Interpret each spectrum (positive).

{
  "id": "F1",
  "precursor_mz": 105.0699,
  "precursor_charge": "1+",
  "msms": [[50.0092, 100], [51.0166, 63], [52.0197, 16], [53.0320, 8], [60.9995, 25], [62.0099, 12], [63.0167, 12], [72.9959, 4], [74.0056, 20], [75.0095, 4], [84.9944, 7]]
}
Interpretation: Composition C8H9+; not identified further. Much of the strong signal is not assigned to this ion. Observed at 1.9 min.

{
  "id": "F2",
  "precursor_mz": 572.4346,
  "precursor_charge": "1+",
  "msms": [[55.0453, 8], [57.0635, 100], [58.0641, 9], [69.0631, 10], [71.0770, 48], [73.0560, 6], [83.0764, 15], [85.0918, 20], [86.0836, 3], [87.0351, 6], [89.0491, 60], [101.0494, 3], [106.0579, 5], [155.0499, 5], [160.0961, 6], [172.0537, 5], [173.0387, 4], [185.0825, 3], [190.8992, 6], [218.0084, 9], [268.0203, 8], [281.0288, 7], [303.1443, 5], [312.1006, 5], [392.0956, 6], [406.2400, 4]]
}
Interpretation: Composition C28H62NO10+; not identified further. A better scan would help confirm this. Much of the strong signal is not assigned to this ion. Observed at 2.3 min.

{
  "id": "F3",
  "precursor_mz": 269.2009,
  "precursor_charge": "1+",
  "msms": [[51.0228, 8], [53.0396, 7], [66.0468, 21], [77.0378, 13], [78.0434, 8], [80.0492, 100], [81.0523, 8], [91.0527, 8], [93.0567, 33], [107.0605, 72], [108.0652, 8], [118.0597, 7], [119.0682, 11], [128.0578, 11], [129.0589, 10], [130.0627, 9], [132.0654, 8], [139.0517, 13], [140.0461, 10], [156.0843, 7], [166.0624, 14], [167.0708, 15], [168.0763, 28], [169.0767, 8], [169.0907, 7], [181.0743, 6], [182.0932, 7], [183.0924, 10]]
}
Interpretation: Likely 6PPD, CC(C)CC(C)Nc1ccc(Nc2ccccc2)cc1 (C18H24N2, [M+H]+). Likely class: Organonitrogen compounds. Observed at 1.8 min.
Structure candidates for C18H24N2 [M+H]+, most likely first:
- 6PPD, CC(C)CC(C)Nc1ccc(Nc2ccccc2)cc1 86%
- 4-N-hexan-2-yl-1-N-phenylbenzene-1,4-diamine, CCCCC(C)Nc1ccc(Nc2ccccc2)cc1 4%
- none of these 10%

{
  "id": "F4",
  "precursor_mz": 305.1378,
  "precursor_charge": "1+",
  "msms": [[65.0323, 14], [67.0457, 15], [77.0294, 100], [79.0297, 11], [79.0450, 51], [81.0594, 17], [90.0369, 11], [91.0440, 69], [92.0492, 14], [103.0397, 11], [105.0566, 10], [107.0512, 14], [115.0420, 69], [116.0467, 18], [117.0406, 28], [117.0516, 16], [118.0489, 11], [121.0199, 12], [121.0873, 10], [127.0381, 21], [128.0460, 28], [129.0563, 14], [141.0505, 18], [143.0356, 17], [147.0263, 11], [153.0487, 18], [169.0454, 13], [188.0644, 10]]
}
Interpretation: Composition C17H21O5+; not identified further. A better scan would help confirm this. Much of the strong signal is not assigned to this ion. Observed at 1.9 min.

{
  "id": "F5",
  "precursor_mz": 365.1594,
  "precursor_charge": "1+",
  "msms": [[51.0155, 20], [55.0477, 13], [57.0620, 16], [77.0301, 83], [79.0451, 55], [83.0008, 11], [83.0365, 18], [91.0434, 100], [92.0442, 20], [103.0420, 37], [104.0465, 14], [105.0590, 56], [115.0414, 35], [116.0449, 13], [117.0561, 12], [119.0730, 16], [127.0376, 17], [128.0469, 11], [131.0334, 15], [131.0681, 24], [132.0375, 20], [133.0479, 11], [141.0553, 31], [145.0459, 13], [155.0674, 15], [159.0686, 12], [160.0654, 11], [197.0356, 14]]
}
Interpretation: Best ion formula, uncertain: C19H25O7+. A better scan would help confirm this. Much of the strong signal is not assigned to this ion. Observed at 1.9 min.

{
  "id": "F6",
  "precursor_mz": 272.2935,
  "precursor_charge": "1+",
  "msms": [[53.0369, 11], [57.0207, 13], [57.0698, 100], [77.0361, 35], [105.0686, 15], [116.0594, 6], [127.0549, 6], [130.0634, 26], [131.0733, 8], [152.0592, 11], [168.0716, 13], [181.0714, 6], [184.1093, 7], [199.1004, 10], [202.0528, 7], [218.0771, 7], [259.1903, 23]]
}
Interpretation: Best ion formula, uncertain: C17H38NO+. A better scan would help confirm this. Observed at 2.3 min.

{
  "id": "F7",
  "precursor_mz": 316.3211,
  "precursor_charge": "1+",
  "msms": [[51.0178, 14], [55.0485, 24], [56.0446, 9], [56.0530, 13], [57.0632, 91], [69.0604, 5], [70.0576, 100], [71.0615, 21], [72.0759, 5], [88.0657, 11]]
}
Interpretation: Best ion formula, uncertain: C19H42NO2+. A better scan would help confirm this. Much of the strong signal is not assigned to this ion. Observed at 2.3 min.

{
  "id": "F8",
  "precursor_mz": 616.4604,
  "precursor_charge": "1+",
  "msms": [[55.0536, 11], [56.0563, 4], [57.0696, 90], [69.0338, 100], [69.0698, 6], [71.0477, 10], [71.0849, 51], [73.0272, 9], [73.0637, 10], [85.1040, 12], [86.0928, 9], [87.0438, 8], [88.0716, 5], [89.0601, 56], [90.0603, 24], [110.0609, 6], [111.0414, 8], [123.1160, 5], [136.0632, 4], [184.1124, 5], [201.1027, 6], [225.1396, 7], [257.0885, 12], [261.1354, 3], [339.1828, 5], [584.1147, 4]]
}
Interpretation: Best ion formula, uncertain: C30H66NO11+. Observed at 2.3 min.
Structure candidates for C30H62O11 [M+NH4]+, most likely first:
- CCCCCCCCCCOCCOCCOCCOCCOCCOCCOCCOCCOCCOCCO 42%
- CCCCCCCCCCCCOOCCOCCOCCOCCOCCOCCOCCOCCOCCO 5%
- none of these 53%

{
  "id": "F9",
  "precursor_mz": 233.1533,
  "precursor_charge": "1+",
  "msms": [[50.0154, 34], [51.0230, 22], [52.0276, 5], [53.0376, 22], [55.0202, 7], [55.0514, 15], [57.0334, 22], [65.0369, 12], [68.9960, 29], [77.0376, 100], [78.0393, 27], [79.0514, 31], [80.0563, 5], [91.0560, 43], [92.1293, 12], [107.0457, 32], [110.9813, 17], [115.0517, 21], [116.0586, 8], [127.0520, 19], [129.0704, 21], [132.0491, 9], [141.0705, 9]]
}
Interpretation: C15H21O2+; most likely C15H20O2 as [M+H]+. No structure assigned. Observed at 1.8 min.

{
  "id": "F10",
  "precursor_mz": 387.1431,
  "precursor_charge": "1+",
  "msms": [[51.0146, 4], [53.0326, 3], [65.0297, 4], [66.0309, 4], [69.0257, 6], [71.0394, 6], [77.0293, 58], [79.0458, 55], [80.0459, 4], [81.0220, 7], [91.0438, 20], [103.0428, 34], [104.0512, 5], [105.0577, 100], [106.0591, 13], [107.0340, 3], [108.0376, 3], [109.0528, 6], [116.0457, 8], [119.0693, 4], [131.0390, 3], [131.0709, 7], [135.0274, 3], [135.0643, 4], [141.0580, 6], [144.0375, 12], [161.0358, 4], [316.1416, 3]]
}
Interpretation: Best ion formula, uncertain: C19H24NaO7+. Another ion of the same compound would help confirm this. Much of the strong signal is not assigned to this ion. Observed at 1.9 min.

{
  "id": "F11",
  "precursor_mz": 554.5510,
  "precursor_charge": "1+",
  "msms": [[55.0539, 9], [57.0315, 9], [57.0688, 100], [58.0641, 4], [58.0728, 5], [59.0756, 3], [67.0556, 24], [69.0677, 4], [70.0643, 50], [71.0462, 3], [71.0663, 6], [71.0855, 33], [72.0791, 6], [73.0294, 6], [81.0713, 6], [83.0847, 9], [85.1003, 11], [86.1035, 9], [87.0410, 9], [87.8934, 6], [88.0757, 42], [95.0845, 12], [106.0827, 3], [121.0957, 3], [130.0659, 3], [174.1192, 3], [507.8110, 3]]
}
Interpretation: Best ion formula, uncertain: C35H72NO3+. Observed at 2.3 min.

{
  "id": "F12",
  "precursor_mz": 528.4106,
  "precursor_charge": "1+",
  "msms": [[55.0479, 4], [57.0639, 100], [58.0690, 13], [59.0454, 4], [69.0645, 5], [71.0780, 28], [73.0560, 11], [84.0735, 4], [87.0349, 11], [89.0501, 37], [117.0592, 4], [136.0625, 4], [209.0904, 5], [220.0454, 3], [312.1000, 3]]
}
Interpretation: Best ion formula, uncertain: C26H58NO9+. A better scan would help confirm this. Much of the strong signal is not assigned to this ion. Observed at 2.3 min.

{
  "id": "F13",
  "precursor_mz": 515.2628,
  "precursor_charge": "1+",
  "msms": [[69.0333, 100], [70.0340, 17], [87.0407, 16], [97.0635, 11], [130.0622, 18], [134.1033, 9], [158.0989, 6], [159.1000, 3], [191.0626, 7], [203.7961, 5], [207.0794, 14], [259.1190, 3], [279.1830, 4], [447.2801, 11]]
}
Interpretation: Best ion formula, uncertain: C24H44KO9+. Another ion of the same compound would help confirm this. Observed at 2.2 min.

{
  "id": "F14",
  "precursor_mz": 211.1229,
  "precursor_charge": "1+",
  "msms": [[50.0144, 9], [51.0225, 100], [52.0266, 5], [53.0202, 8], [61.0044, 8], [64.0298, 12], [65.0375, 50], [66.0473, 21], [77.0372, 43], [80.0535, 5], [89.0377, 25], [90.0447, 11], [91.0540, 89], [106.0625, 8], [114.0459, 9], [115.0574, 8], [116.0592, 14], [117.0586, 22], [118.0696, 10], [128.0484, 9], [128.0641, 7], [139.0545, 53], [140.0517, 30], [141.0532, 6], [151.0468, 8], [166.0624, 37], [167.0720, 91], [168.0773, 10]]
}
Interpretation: C14H15N2+; most likely C14H14N2 as [M+H]+. No structure assigned. Observed at 1.8 min.
Structure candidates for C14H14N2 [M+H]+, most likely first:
- N,N-diphenylaziridin-1-amine, c1ccc(N(c2ccccc2)N2CC2)cc1 7%
- 2-ethenyl-1,1-diphenylhydrazine, C=CNN(c1ccccc1)c1ccccc1 5%
- none of these 88%

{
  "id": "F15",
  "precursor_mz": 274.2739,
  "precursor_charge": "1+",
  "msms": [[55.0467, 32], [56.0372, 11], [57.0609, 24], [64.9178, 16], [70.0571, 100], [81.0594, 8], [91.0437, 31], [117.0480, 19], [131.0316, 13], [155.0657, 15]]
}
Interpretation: Best ion formula, uncertain: C16H36NO2+. A better scan would help confirm this. Much of the strong signal is not assigned to this ion. Observed at 1.9 min.

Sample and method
Species: Antarctic bacteria
Instrument: Agilent QTOF
Study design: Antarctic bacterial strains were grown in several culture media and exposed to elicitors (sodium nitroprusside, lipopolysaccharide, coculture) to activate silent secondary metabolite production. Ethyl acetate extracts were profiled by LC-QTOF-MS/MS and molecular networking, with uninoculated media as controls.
Treatment: lipopolysaccharide (LPS)
Medium: ES
Data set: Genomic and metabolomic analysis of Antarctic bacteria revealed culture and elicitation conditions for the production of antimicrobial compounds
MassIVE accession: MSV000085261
